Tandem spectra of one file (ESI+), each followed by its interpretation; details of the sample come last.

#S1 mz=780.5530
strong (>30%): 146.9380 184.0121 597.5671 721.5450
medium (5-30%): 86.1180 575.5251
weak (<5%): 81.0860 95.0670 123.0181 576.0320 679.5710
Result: A weak lead: PC 36:5, C44H78NO8P, [M+H]+. A better scan would help confirm this. Retention 46.2 min.

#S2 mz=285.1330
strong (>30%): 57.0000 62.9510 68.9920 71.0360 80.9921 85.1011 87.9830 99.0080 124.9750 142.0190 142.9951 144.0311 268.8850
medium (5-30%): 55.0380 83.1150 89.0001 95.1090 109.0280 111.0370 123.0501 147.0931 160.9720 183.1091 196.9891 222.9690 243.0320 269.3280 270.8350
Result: No annotation. Retention 46.2 min.

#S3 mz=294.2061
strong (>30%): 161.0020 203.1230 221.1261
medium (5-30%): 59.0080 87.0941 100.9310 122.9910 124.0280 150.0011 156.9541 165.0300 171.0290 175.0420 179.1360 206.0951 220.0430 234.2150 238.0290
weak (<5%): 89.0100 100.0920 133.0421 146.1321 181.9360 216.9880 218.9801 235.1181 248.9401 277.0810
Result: Best ion formula, uncertain: C17H28NO3+. Much of the strong signal is not assigned to this ion. Retention 46.2 min.

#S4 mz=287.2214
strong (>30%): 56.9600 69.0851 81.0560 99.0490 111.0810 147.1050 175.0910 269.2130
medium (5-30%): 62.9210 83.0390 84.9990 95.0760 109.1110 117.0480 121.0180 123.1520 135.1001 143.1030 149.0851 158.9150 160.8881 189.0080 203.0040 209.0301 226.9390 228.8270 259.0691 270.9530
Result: Best ion formula, uncertain: C16H31O4+. Much of the strong signal is not assigned to this ion. Retention 46.2 min.

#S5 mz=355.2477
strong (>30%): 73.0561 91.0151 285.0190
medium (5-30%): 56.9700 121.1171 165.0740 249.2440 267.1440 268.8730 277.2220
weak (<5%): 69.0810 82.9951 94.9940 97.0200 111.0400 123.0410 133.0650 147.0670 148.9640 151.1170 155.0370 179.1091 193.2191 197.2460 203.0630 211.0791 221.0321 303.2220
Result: Best ion formula, uncertain: C20H35O5+. Another ion of the same compound would help confirm this. Much of the strong signal is not assigned to this ion. Retention 46.2 min.

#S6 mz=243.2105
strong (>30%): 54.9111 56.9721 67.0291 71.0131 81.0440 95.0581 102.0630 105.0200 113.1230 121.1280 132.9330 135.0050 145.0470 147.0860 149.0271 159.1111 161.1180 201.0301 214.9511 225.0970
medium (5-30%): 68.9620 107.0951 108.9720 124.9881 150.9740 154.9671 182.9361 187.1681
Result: Unknown. Retention 46.2 min.

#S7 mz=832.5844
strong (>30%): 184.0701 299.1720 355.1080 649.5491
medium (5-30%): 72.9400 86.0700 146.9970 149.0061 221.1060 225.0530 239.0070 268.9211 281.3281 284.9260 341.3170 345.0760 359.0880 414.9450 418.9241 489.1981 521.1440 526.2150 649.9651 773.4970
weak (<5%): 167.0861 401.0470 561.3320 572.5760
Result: Best ion formula, uncertain: C48H83NO8P+. Retention 46.2 min.

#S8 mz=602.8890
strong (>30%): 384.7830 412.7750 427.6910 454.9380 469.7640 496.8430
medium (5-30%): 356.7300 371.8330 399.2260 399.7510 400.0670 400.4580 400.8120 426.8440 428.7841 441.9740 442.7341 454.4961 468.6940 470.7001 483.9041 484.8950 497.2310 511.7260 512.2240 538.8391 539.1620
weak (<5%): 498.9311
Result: Likely inorganic or metal-containing ion. Retention 46.2 min.

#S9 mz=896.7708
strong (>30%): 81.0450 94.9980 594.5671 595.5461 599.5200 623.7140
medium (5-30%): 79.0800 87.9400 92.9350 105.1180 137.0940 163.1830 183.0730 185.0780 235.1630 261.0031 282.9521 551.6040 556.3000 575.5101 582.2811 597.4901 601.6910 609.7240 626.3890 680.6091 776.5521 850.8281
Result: The ion is C57H102NO6+. Retention 46.2 min.

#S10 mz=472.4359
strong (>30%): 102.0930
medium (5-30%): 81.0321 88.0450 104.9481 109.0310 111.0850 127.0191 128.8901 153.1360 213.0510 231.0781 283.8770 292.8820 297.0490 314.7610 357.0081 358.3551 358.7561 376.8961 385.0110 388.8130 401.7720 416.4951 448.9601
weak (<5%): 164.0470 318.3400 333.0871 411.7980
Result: Best ion formula, uncertain: C28H58NO4+. A better scan would help confirm this. Much of the strong signal is not assigned to this ion. Retention 46.2 min.

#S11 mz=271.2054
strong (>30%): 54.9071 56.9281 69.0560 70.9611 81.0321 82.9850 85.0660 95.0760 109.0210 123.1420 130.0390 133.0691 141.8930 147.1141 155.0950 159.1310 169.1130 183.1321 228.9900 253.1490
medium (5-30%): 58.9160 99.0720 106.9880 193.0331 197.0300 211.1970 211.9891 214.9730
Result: Unassigned. Retention 46.3 min.

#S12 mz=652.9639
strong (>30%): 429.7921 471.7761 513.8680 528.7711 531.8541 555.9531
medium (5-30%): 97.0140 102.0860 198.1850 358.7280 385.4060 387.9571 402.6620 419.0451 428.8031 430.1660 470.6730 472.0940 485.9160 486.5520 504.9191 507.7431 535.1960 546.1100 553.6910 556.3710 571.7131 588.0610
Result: Likely inorganic or metal-containing ion. Retention 46.2 min.

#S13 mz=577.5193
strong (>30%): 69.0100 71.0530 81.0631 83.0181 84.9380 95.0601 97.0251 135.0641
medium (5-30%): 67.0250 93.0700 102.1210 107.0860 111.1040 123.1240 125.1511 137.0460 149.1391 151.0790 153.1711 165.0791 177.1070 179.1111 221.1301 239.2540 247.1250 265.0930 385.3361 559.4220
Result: No annotation. Retention 46.2 min.

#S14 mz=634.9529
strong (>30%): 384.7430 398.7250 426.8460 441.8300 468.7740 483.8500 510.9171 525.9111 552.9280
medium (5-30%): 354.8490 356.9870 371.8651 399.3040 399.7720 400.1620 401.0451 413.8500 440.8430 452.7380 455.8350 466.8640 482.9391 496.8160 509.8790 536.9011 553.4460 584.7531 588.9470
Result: Likely inorganic or metal-containing ion. Retention 46.2 min.

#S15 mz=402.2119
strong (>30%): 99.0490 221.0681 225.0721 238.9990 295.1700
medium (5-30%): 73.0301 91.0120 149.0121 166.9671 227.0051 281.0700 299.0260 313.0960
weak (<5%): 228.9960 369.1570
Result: Likely siloxane background ion. A better scan would help confirm this. Retention 46.2 min.

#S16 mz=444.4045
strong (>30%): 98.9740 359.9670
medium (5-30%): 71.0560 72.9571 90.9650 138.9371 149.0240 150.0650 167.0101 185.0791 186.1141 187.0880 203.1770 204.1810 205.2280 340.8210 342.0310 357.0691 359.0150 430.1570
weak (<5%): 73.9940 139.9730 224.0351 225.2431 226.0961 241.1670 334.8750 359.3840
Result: The ion is C26H54NO4+. A better scan would help confirm this. Much of the strong signal is not assigned to this ion. Retention 46.2 min.

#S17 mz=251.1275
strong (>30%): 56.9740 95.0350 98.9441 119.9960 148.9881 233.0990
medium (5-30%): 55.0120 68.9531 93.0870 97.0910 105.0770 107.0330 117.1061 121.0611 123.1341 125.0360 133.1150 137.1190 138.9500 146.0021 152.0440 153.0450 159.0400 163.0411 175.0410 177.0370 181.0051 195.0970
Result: Unassigned. Retention 46.2 min.

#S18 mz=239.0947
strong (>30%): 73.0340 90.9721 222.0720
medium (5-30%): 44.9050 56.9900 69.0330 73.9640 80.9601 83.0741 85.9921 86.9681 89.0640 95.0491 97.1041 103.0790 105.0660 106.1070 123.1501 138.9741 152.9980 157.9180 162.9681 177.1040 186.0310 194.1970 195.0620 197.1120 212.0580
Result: Unknown. Retention 46.2 min.

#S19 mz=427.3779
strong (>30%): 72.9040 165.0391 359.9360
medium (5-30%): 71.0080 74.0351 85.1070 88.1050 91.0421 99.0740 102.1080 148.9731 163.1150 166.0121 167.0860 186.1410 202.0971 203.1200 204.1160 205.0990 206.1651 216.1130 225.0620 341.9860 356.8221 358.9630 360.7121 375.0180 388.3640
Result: The ion is C26H51O4+. A better scan would help confirm this. Much of the strong signal is not assigned to this ion. Retention 46.2 min.

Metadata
Organism: Homo sapiens
Mass spectrometer: Orbitrap Eclipse
Material: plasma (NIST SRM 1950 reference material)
Method: MS/MS in quadrupole linear ion trap
Data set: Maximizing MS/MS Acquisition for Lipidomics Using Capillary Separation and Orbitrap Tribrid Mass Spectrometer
